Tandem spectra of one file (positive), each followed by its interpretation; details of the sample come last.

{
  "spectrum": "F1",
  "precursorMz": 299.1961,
  "peakList": [[105.070, 4, "C8H9+"], [107.060, 7, "C6H7N2+"], [120.081, 2], [121.068, 2], [133.075, 20, "C8H9N2+"], [135.055, 6, "C7H7N2O+"], [137.069, 3], [147.091, 6], [149.069, 6, "C8H9N2O+"], [151.085, 29, "C8H11N2O+"], [152.089, 4], [153.065, 3, "C7H9N2O2+"], [161.107, 3], [163.089, 3], [165.102, 4, "C9H13N2O+"], [175.086, 25], [179.119, 2], [181.097, 2], [185.108, 2], [193.097, 75], [194.100, 12], [211.108, 38, "C10H15N2O3+ (loss of C5H12O)"], [212.111, 4], [213.110, 2], [223.144, 7, "C12H19N2O2+ (loss of C3H8O2)"], [229.118, 13, "C10H17N2O4+ (loss of C5H10)"], [230.122, 3], [238.106, 2], [251.175, 2], [263.174, 18, "C15H23N2O2+ (loss of 2 H2O)"], [264.179, 2], [281.186, 59, "C15H25N2O3+ (loss of H2O)"], [282.189, 8], [297.158, 4], [297.176, 4], [299.196, 100, "C15H27N2O4+ precursor"]]
}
Ion formula probably C15H27N2O4+. It comes off at 152 s.

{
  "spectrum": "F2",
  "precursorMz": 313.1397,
  "peakList": [[108.044, 7, "C6H6NO+"], [121.066, 6], [132.043, 6, "C8H6NO+"], [135.054, 6, "C7H7N2O+"], [136.038, 9, "C7H6NO2+"], [136.112, 7, "C9H14N+"], [146.096, 5, "C10H12N+"], [150.055, 11, "C8H8NO2+"], [152.142, 6, "C10H18N+"], [160.040, 9, "C9H6NO2+"], [164.107, 38, "C10H14NO+"], [165.110, 6], [180.101, 15, "C10H14NO2+"], [189.102, 10, "C11H13N2O+"], [206.118, 5, "C12H16NO2+"], [208.096, 97, "C11H14NO3+"], [209.101, 10], [210.112, 28, "C11H16NO3+"], [211.117, 4], [218.081, 7, "C12H12NO3+ (loss of C2H9NO3)"], [220.095, 8, "C12H14NO3+ (loss of C2H7NO3)"], [222.111, 8, "C12H16NO3+ (loss of C2H5NO3)"], [223.107, 14, "C11H15N2O3+ (loss of C3H6O3)"], [224.097, 4], [232.098, 6, "C13H14NO3+ (loss of CH7NO3)"], [234.109, 4], [235.106, 20, "C12H15N2O3+ (loss of C2H6O3)"], [236.091, 100, "C12H14NO4+ (loss of C2H7NO2)"], [237.094, 15], [250.107, 34, "C13H16NO4+ (loss of CH5NO2)"], [253.118, 6, "C12H17N2O4+ (loss of C2H4O2)"], [260.091, 38, "C14H14NO4+ (loss of 2 H2O + NH3)"], [261.093, 5], [278.101, 31, "C14H16NO5+ (loss of H2O + NH3)"], [279.102, 4], [311.199, 4]]
}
Likely formula C14H20N2O6 ([M+H]+, ion C14H21N2O6+). It comes off at 152 s.

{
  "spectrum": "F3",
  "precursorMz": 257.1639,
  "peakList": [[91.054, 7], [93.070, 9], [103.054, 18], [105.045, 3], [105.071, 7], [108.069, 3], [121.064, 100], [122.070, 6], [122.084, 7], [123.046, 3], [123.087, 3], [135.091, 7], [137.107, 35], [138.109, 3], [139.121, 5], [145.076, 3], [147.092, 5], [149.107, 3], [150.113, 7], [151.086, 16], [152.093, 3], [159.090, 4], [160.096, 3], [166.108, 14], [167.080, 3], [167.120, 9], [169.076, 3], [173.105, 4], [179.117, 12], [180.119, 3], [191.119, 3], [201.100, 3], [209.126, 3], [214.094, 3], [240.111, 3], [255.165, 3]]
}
Neutral losses: C6H6 to 179.117. Ranked ion formulas (unconfirmed): C16H21N2O+, score 0.52. If right, neutral C16H20N2O, [M+H]+. Assuming C16H21N2O+: peaks explained: 179.117 C10H15N2O+, 159.090 C10H11N2+, 151.086 C8H11N2O+, 139.121 C8H15N2+, 137.107 C8H13N2+, 121.064 C8H9O+, 105.071 C8H9+, 103.054 C8H7+, 93.070 C7H9+, 91.054 C7H7+. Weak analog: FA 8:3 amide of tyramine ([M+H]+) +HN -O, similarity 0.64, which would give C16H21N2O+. It comes off at 149 s.

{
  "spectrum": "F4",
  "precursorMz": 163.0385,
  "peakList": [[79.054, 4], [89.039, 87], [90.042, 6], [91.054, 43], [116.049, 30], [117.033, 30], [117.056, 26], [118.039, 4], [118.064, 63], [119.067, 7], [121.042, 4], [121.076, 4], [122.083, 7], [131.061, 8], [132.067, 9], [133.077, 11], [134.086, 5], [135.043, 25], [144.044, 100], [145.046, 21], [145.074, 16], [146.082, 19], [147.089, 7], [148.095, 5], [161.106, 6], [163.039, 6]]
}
The ion is C9H7O3+. Much of the strong signal is not assigned to this ion. It comes off at 124 s.

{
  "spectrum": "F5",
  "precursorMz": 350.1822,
  "peakList": [[95.060, 2], [98.060, 14, "C5H8NO+"], [108.044, 3], [120.080, 2], [132.080, 22, "C9H10N+"], [133.082, 3], [134.096, 4], [148.075, 3], [160.075, 21, "C10H10NO+"], [161.076, 2], [162.090, 6, "C10H12NO+"], [163.050, 9, "C8H7N2O2+"], [166.086, 3], [177.102, 4, "C10H13N2O+"], [179.080, 3], [184.096, 5, "C9H14NO3+"], [187.086, 3], [188.071, 5, "C11H10NO2+"], [193.096, 3], [202.098, 4], [205.097, 12, "C11H13N2O2+"], [206.100, 2], [230.092, 5, "C12H12N3O2+"], [245.128, 8, "C14H17N2O2+"], [249.085, 2], [263.138, 6, "C14H19N2O3+ (loss of C2H5N3O)"], [273.123, 4, "C15H17N2O3+ (loss of CH7N3O)"], [290.150, 32, "C15H20N3O3+ (loss of CH4N2O)"], [291.134, 100, "C15H19N2O4+ (loss of CH5N3)"], [292.137, 13], [293.139, 2], [308.162, 3], [333.154, 4], [348.197, 2], [350.182, 51, "C16H24N5O4+ precursor"]]
}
Likely formula C16H23N5O4 ([M+H]+, ion C16H24N5O4+). It comes off at 153 s.

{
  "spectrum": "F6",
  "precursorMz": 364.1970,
  "peakList": [[120.082, 13, "C8H10N+"], [122.095, 11, "C8H12N+"], [123.043, 13, "C7H7O2+"], [127.037, 11], [134.095, 24, "C9H12N+"], [149.106, 23], [150.091, 19, "C9H12NO+"], [162.091, 83, "C10H12NO+"], [163.091, 10], [165.065, 10, "C8H9N2O2+"], [169.132, 12, "C9H17N2O+"], [179.118, 9, "C10H15N2O+"], [190.090, 10], [191.117, 20, "C11H15N2O+"], [203.084, 10], [207.113, 84, "C11H15N2O2+"], [208.117, 10], [219.110, 15], [222.111, 14, "C12H16NO3+"], [231.149, 16, "C14H19N2O+"], [233.132, 13], [259.141, 18], [260.141, 9], [261.160, 30, "C15H21N2O2+"], [276.168, 12], [277.155, 21, "C15H21N2O3+ (loss of C2H5N3O)"], [293.118, 15], [304.167, 18, "C16H22N3O3+ (loss of CH4N2O)"], [305.149, 94, "C16H21N2O4+ (loss of CH5N3)"], [306.153, 23], [319.172, 11], [345.144, 11], [346.176, 13], [362.175, 10], [362.209, 18], [364.196, 100, "C17H26N5O4+ precursor"]]
}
Likely formula C17H25N5O4 ([M+H]+, ion C17H26N5O4+). This scan alone may not settle the call. It comes off at 178 s.

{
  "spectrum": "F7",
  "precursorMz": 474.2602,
  "peakList": [[123.044, 10, "C7H7O2+ (piece *Cc1ccc(O)c(O)c1)"], [165.054, 11, "C9H9O3+ (piece *C(=O)CCc1ccc(O)c(O)c1)"], [222.112, 100, "C12H16NO3+ (piece *CCCNC(=O)CCc1ccc(O)c(O)c1)"], [223.115, 14], [236.128, 10, "C13H18NO3+ (piece *CCCCNC(=O)CCc1ccc(O)c(O)c1)"], [293.186, 5, "C16H25N2O3+"], [310.212, 3], [456.250, 3], [457.235, 3], [474.260, 59, "C25H36N3O6+ precursor"]]
}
Likely Di-dihydrocaffeoyl spermidine, O=C(CCc1ccc(O)c(O)c1)NCCCCNCCCNC(=O)CCc1ccc(O)c(O)c1 (C25H35N3O6, [M+H]+). It comes off at 161 s.
Possible structures for C25H35N3O6 [M+H]+ (probability): Di-dihydrocaffeoyl spermidine, O=C(CCc1ccc(O)c(O)c1)NCCCCNCCCNC(=O)CCc1ccc(O)c(O)c1, p=80% | NCCCCN(CCCNC(=O)CCc1ccc(O)c(O)c1)C(=O)CCc1ccc(O)c(O)c1, p=6% | NCCCNCCCCN(C(=O)CCc1ccc(O)c(O)c1)C(=O)CCc1ccc(O)c(O)c1, p=3% | NCCCN(CCCCNC(=O)CCc1ccc(O)c(O)c1)C(=O)CCc1ccc(O)c(O)c1, p=3% | other, p=8%

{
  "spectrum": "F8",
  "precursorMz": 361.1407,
  "peakList": [[147.092, 12], [149.106, 100], [156.078, 23], [168.081, 29, "C12H10N+"], [177.102, 12, "C10H13N2O+"], [177.137, 14, "C11H17N2+"], [180.077, 13], [182.097, 17, "C13H12N+"], [186.092, 11, "C12H12NO+"], [189.102, 13, "C11H13N2O+"], [191.152, 15], [194.097, 17, "C14H12N+"], [196.076, 21, "C13H10NO+"], [210.091, 23, "C14H12NO+"], [212.106, 12, "C14H14NO+"], [215.116, 11, "C13H15N2O+"], [227.117, 12, "C14H15N2O+"], [233.165, 16], [238.086, 12, "C15H12NO2+"], [242.079, 13, "C14H12NO3+"], [245.164, 16, "C15H21N2O+"], [251.176, 16], [254.080, 26, "C15H12NO3+"], [256.097, 18, "C15H14NO3+"], [263.175, 12], [266.082, 16, "C16H12NO3+ (loss of C2H9NO3)"], [271.109, 12, "C15H15N2O3+ (loss of C3H6O3)"], [281.186, 31], [284.093, 29, "C16H14NO4+ (loss of C2H7NO2)"], [301.121, 13], [305.185, 13], [323.196, 16], [341.206, 36], [342.184, 12], [359.165, 19], [359.216, 63]]
}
Ion formula probably C18H21N2O6+. This scan alone may not settle the call. It comes off at 176 s.

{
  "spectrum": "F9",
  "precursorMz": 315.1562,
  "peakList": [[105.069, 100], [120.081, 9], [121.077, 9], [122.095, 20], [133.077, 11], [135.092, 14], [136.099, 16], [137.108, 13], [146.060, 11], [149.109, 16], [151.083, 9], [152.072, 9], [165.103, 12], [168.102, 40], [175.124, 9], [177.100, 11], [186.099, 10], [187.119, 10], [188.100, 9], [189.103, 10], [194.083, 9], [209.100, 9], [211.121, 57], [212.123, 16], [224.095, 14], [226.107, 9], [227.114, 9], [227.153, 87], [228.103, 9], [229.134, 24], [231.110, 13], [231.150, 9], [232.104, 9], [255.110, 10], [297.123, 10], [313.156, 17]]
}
Fragments with one fitting formula: 137.108 C8H13N2+, 120.081 C8H10N+. It comes off at 148 s.

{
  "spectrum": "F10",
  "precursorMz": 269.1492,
  "peakList": [[94.064, 7, "C6H8N+"], [106.065, 5, "C7H8N+"], [109.075, 17, "C6H9N2+"], [123.090, 5], [130.068, 6], [133.075, 100, "C8H9N2+"], [134.080, 18], [135.091, 9], [137.070, 17, "C7H9N2O+"], [137.106, 7, "C8H13N2+"], [147.091, 19], [148.097, 5, "C6H14NO3+"], [149.106, 8], [151.091, 6], [154.096, 17], [161.106, 8, "C10H13N2+"], [162.114, 8], [163.122, 21, "C10H15N2+"], [167.080, 6, "C8H11N2O2+"], [175.086, 78, "C10H11N2O+ (loss of C3H10O3)"], [176.090, 13], [177.101, 7, "C10H13N2O+ (loss of C3H8O3)"], [177.138, 15, "C11H17N2+ (loss of C2H4O4)"], [187.122, 5, "C12H15N2+ (loss of CH6O4)"], [193.096, 37, "C10H13N2O2+ (loss of C3H8O2)"], [203.119, 6, "C12H15N2O+ (loss of CH6O3)"], [205.133, 15, "C12H17N2O+ (loss of CH2O2 + H2O)"], [222.136, 5], [223.143, 20, "C12H19N2O2+ (loss of CH2O2)"], [233.130, 5], [249.159, 41], [250.162, 12], [251.139, 15, "C13H19N2O3+ (loss of H2O)"], [267.169, 24], [267.209, 6], [269.146, 8, "C13H21N2O4+ precursor"]]
}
Likely formula C13H20N2O4 ([M+H]+, ion C13H21N2O4+). It comes off at 136 s.

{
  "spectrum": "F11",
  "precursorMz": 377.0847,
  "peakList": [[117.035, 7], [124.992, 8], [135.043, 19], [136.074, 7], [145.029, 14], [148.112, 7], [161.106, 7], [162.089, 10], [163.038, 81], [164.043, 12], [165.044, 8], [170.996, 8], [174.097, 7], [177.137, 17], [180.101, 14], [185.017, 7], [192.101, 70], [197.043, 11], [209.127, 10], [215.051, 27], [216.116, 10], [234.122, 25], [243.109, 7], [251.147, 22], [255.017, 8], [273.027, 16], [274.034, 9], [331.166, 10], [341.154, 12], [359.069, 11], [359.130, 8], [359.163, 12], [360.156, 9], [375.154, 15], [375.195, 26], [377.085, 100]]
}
The ion is C16H18NaO9+. This scan alone may not settle the call. It comes off at 126 s.

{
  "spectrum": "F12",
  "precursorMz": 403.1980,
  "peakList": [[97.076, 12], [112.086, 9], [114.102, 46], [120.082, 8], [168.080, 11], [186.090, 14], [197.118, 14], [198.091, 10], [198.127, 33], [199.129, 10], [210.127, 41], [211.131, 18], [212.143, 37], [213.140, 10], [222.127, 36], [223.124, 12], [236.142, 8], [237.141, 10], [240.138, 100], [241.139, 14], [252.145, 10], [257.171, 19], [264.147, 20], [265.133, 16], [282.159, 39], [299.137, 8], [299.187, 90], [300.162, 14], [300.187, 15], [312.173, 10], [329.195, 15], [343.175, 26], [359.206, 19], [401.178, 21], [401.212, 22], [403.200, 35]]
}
Neutral losses: CO2 to 359.206, C2H4O2 to 343.175, C2H2O3 to 329.195. Fragments with one fitting formula: 97.076 C5H9N2+. Ranked ion formulas (unconfirmed): C20H27N4O5+, score 0.23. It comes off at 173 s.

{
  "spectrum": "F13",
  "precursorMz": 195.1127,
  "peakList": [[121.076, 3], [122.084, 7], [123.093, 5], [132.069, 3], [133.059, 2], [133.079, 2], [134.087, 2], [135.042, 3], [135.091, 46], [136.098, 15], [137.107, 8, "C8H13N2+ (loss of C2H2O2)"], [138.107, 2], [147.091, 100], [148.096, 8], [149.107, 7], [159.092, 2], [165.102, 3], [177.137, 5]]
}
Likely formula C10H14N2O2 ([M+H]+, ion C10H15N2O2+). It comes off at 126 s.

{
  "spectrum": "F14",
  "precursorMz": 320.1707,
  "peakList": [[120.079, 10, "C8H10N+"], [132.080, 21, "C9H10N+"], [134.095, 25, "C9H12N+"], [148.073, 15], [154.086, 12, "C8H12NO2+"], [159.091, 7, "C10H11N2+"], [160.076, 34, "C10H10NO+"], [162.088, 15, "C5H12N3O3+"], [176.072, 8], [177.100, 5], [179.117, 5, "C10H15N2O+"], [180.099, 7], [188.070, 7, "C11H10NO2+"], [189.100, 6], [191.083, 17, "C10H11N2O2+"], [192.085, 4], [215.118, 6, "C13H15N2O+"], [217.094, 8], [219.076, 89, "C11H11N2O3+"], [220.080, 8], [231.112, 6, "C13H15N2O2+ (loss of C2H7N3O)"], [232.146, 6, "C13H18N3O+ (loss of C2H4N2O2)"], [233.127, 19, "C13H17N2O2+ (loss of C2H5N3O)"], [234.135, 4, "C11H16N5O+ (loss of C4H6O2)"], [243.114, 5, "C14H15N2O2+ (loss of CH7N3O)"], [260.137, 27, "C14H18N3O2+ (loss of CH4N2O)"], [261.124, 100, "C14H17N2O3+ (loss of CH5N3)"], [262.127, 14], [263.134, 6], [277.134, 8], [302.122, 8], [303.145, 8, "C15H19N4O3+ (loss of NH3)"], [304.170, 4], [318.142, 7], [318.179, 9], [320.171, 35, "C15H22N5O3+ precursor"]]
}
Likely formula C15H21N5O3 ([M+H]+, ion C15H22N5O3+). It comes off at 122 s.
Possible structures for C15H21N5O3 [M+H]+ (probability): N=C(N)NCCCC1NC(=O)C(Cc2ccc(O)cc2)NC1=O, p=37% | other, p=63%

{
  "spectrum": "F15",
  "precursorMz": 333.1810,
  "peakList": [[91.054, 4, "C7H7+"], [121.074, 3], [123.043, 4, "C7H7O2+"], [127.040, 3, "C6H7O3+"], [160.073, 3], [171.091, 13, "C11H11N2+"], [172.078, 3], [172.098, 9], [185.102, 3], [187.087, 3, "C11H11N2O+"], [189.105, 3], [199.122, 5, "C13H15N2+"], [200.071, 4, "C12H10NO2+"], [201.103, 4, "C12H13N2O+"], [203.118, 3, "C12H15N2O+"], [204.095, 3], [205.095, 3, "C11H13N2O2+"], [211.123, 17, "C14H15N2+"], [212.124, 4], [227.120, 4], [229.133, 50, "C14H17N2O+"], [230.135, 11], [231.113, 6, "C13H15N2O2+"], [243.150, 4, "C15H19N2O+ (loss of C3H6O3)"], [245.129, 3, "C14H17N2O2+ (loss of C4H8O2)"], [247.143, 12, "C14H19N2O2+ (loss of C4H6O2)"], [257.128, 8, "C15H17N2O2+ (loss of C3H8O2)"], [258.130, 5], [297.160, 7, "C18H21N2O2+ (loss of 2 H2O)"], [315.171, 37, "C18H23N2O3+ (loss of H2O)"], [316.172, 6], [317.179, 3], [331.129, 3], [331.167, 7], [331.206, 4], [333.181, 100, "C18H25N2O4+ precursor"]]
}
Ion formula probably C18H25N2O4+. It comes off at 154 s.

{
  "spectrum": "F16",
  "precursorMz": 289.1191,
  "peakList": [[111.043, 56, "C6H7O2+"], [123.086, 12], [132.080, 12, "C9H10N+"], [133.076, 12, "C8H9N2+"], [135.091, 22], [144.077, 12], [145.076, 29, "C9H9N2+"], [147.089, 23], [148.108, 12], [149.105, 14], [156.079, 16], [159.089, 21], [161.107, 18, "C10H13N2+"], [163.123, 54], [168.079, 26, "C12H10N+"], [170.096, 100, "C12H12N+"], [171.098, 17], [172.065, 12], [172.098, 14], [173.070, 14, "C10H9N2O+"], [173.106, 18, "C11H13N2+"], [175.085, 12, "C10H11N2O+"], [180.080, 17, "C13H10N+"], [187.086, 13, "C11H11N2O+"], [187.124, 13, "C12H15N2+"], [205.097, 12, "C11H13N2O2+ (loss of C4H4O2)"], [210.092, 18, "C14H12NO+ (loss of CH5NO3)"], [213.102, 14, "C13H13N2O+ (loss of C2H4O3)"], [216.102, 32, "C13H14NO2+ (loss of C2H3NO2)"], [229.131, 14], [230.132, 12], [257.132, 12], [271.146, 18], [273.124, 15], [287.140, 30], [287.178, 28]]
}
Likely formula C15H16N2O4 ([M+H]+, ion C15H17N2O4+). This scan alone may not settle the call. It comes off at 149 s.
Possible structures for C15H16N2O4 [M+H]+ (probability): O=C(O)CCC1NC(C(=O)O)Cc2c1[nH]c1ccccc21, p=44% | O=C(O)CCC1(C(=O)O)NCCc2c1[nH]c1ccccc21, p=8% | other, p=48%

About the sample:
Organism or sample type: Solanum tuberosum
MS platform: maXis
Study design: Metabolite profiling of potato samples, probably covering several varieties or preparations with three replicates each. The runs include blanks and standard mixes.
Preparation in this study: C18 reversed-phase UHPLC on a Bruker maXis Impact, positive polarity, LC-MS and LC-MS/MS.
Run details: method: C18 RP-UHPLC, positive mode, maXis Impact
Dataset: Food potato 2018
Accession: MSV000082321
